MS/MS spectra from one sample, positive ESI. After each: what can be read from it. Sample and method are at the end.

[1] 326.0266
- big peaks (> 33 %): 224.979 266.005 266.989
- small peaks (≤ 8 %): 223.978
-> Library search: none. Tentative formulas, best first: C14H7F3NO5+ (score 0.30, explains 86%). Precursor loses C2H4O2 to 266.005. It comes off at 81.2 min.

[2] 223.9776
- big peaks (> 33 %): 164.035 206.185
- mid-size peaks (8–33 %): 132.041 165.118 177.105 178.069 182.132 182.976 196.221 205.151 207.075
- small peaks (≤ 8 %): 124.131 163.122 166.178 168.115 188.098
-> Likely inorganic or metal-containing ion. A better scan would help confirm this. It comes off at 81.2 min.

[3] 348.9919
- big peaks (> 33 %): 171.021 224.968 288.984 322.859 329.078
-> Likely inorganic or metal-containing ion. It comes off at 81.2 min.

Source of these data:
Organism or sample type: Homo sapiens
Instrument: LTQ Orbitrap Velos
Preparation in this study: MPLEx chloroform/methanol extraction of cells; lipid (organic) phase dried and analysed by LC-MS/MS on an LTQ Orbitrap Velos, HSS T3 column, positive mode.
Treatment: icMERS-CoV infection
Method: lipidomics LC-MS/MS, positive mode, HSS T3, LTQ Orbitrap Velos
Time: 12 h
Material: primary lung fibroblasts
Project: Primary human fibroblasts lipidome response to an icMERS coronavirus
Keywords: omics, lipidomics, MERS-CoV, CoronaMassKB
